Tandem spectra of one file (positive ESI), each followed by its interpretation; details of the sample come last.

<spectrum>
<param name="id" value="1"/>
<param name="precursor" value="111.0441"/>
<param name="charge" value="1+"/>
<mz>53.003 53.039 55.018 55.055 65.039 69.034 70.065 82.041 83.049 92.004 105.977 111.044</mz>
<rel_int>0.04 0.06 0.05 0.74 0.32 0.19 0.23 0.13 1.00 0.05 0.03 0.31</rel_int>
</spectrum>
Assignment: Precursor loses CO to 83.049, C2H2O to 69.034, CH2O2 to 65.039. Low-mass fragments fit 83.049 C5H7O+, 69.034 C4H5O+, 65.039 C5H5+, 55.055 C4H7+, 55.018 C3H3O+, 53.039 C4H5+. Retention time: 649 s. Collision energy 53.

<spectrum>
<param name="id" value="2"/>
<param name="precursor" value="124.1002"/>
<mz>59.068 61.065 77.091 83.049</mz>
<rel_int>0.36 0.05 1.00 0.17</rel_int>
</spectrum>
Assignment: No confident match or formula. Retention time: 662 s. Collision energy 53.

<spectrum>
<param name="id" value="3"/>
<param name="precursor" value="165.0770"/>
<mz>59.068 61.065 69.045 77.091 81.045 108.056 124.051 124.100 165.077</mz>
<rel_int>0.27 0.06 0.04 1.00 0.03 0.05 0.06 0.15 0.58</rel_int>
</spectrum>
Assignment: Low-mass fragments fit 124.051 C5H6N3O+, 108.056 C5H6N3+, 61.065 C3H9O+. Retention time: 652 s. Collision energy 53.

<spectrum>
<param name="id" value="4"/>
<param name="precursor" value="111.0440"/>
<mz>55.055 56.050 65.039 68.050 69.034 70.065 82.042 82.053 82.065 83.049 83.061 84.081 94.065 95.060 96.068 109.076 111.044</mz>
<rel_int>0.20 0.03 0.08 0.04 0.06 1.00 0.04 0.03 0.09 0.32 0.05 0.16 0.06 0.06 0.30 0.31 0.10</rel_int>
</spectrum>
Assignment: Precursor loses CO to 83.049. Low-mass fragments fit 83.049 C5H7O+, 69.034 C4H5O+, 65.039 C5H5+, 55.055 C4H7+. Retention time: 680 s. Collision energy 53.

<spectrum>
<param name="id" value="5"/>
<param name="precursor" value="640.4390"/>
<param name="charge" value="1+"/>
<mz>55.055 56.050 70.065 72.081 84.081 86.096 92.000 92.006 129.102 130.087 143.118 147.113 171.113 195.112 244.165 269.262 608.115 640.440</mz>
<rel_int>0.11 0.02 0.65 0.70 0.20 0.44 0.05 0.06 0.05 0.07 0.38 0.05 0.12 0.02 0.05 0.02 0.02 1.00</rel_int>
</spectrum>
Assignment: C31H58N7O7+; most likely C31H57N7O7 as [M+H]+. No structure assigned. A better scan would help confirm this. (p = 0.93). Retention time: 754 s. Collision energy 53.
Peak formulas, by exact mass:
- m/z 640.440 precursor
- m/z 244.165 C11H22N3O3+
- m/z 171.113 C8H15N2O2+
- m/z 147.113 C6H15N2O2+
- m/z 143.118 C7H15N2O+
- m/z 130.087 C6H12NO2+
- m/z 129.102 C6H13N2O+
- m/z 86.096 C5H12N+
- m/z 84.081 C5H10N+
- m/z 72.081 C4H10N+
- m/z 70.065 C4H8N+
- m/z 55.055 C4H7+

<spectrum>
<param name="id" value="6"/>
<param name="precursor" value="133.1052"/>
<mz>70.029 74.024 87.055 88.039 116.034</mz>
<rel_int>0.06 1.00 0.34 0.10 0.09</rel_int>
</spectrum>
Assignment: C6H14NO2+; most likely C6H13NO2 as [M+H]+. No structure assigned. Class: Carboxylic acids and derivatives. The selected precursor is its M+1 isotope peak. (p = 0.92) The spectrum may be mixed. Retention time: 722 s. Collision energy 53.

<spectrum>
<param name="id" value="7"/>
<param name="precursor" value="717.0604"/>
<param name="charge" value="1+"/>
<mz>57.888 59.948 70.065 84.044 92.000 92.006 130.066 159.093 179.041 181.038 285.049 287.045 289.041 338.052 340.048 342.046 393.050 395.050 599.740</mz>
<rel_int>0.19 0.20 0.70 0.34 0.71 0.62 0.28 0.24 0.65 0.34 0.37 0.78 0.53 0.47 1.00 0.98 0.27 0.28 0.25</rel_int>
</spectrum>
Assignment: Low-mass fragments fit 84.044 C4H6NO+, 70.065 C4H8N+. Retention time: 570 s. Collision energy 53.

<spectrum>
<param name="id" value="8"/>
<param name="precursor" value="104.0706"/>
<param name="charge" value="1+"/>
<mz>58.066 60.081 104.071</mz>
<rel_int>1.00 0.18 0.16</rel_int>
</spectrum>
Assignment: C4H10NO2+; most likely C4H9NO2 as [M+H]+. No structure assigned. Class: Carboxylic acids and derivatives. (p = 0.77). Retention time: 613 s. Collision energy 53.
Structure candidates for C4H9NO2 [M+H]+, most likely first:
- Dimethylglycine, CN(C)CC(=O)O: 0.27
- N-Ethylglycine, CCNCC(=O)O: 0.04
- 3-amino-1-hydroxybutan-2-one, CC(N)C(=O)CO: 0.03
- other: 0.66
Peak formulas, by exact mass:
- m/z 104.071 precursor
- m/z 60.081 C3H10N+ (loss of CO2)
- m/z 58.066 C3H8N+ (loss of CH2O2)

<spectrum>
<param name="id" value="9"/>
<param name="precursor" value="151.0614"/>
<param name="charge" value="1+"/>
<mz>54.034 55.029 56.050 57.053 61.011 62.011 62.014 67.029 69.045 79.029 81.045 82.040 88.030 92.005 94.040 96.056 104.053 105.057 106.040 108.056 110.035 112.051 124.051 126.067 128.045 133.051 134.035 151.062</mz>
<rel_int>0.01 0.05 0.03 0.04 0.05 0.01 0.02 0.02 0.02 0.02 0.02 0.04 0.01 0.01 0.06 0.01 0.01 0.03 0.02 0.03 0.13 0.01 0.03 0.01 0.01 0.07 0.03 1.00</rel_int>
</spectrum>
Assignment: The ion is C5H12NO2S+. The selected precursor is its M+1 isotope peak. Retention time: 635 s. Collision energy 53.

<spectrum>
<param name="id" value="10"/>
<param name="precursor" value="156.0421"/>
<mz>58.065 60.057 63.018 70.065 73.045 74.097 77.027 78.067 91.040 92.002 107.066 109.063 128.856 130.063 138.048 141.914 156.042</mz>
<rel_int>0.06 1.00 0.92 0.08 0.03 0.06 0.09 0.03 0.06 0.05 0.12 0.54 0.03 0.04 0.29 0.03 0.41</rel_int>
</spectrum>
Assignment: The ion is C5H11KNO2+. This ion alone may not settle the call. Much of the strong signal is not assigned to this ion. The spectrum may be mixed. Retention time: 636 s. Collision energy 53.

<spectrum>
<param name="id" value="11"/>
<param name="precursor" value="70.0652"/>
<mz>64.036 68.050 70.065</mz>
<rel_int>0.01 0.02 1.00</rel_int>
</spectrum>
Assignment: The ion is C4H8N+. A better scan would help confirm this. Retention time: 608 s. Collision energy 53.

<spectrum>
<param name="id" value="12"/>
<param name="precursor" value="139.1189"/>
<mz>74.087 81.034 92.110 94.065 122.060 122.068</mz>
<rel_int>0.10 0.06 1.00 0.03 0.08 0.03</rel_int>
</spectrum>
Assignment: Unknown. Retention time: 671 s. Collision energy 53.

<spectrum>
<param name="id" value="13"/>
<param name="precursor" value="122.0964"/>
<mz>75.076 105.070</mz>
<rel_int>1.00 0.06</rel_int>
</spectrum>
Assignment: The ion is C8H12N+. A better scan would help confirm this. Much of the strong signal is not assigned to this ion. The spectrum may be mixed. Retention time: 652 s. Collision energy 53.

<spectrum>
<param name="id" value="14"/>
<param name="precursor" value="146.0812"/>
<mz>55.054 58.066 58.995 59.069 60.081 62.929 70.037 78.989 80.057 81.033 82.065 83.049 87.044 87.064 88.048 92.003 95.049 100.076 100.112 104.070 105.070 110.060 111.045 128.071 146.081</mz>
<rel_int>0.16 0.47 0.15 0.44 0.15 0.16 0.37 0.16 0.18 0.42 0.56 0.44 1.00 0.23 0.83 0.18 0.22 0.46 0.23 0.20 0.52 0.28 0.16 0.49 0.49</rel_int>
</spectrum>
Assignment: C6H12NO3+; most likely C6H11NO3 as [M+H]+. No structure assigned. (p = 0.70). Retention time: 626 s. Collision energy 53.
Peak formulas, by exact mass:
- m/z 146.081 precursor
- m/z 128.071 C6H10NO2+ (loss of H2O)
- m/z 111.045 C6H7O2+ (loss of H2O + NH3)
- m/z 110.060 C6H8NO+ (loss of 2 H2O)
- m/z 104.070 C4H10NO2+ (loss of C2H2O)
- m/z 100.076 C5H10NO+ (loss of CH2O2)
- m/z 87.044 C4H7O2+ (loss of C2H5NO)
- m/z 83.049 C5H7O+ (loss of CH5NO2)
- m/z 82.065 C5H8N+ (loss of CH2O2 + H2O)
- m/z 81.033 C5H5O+ (loss of CH7NO2)
- m/z 60.081 C3H10N+ (loss of C3H2O3)
- m/z 58.066 C3H8N+ (loss of C3H4O3)
- m/z 55.054 C4H7+ (loss of C2H5NO3)

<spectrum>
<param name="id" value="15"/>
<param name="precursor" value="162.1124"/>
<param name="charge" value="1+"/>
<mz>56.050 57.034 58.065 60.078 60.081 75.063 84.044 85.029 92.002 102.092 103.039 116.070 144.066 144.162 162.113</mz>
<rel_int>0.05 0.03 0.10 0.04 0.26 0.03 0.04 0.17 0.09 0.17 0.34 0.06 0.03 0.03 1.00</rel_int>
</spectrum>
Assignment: The ion is C7H16NO3+. A better scan would help confirm this. (p = 0.98). Retention time: 738 s. Collision energy 53.
Peak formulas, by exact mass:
- m/z 162.113 precursor
- m/z 116.070 C5H10NO2+ (loss of C2H6O)
- m/z 103.039 C4H7O3+ (loss of C3H9N)
- m/z 102.092 C5H12NO+ (loss of C2H4O2)
- m/z 85.029 C4H5O2+ (loss of C3H11NO)
- m/z 84.044 C4H6NO+ (loss of C3H10O2)
- m/z 60.081 C3H10N+
- m/z 58.065 C3H8N+
- m/z 57.034 C3H5O+
- m/z 56.050 C3H6N+

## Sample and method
Mass spectrometer: Thermo Q Exactive Orbitrap
Preparation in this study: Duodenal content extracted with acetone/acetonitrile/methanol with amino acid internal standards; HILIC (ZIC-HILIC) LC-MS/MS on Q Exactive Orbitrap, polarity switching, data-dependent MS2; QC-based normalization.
Run details: run type: pooled QC; material: Duodenum; sample source: Quality Control; chromatography: HILIC; Merck SeQuant ZIC-HILIC (150 x 2.1 mm, 5 µm); treatment group: Quality Control
Project: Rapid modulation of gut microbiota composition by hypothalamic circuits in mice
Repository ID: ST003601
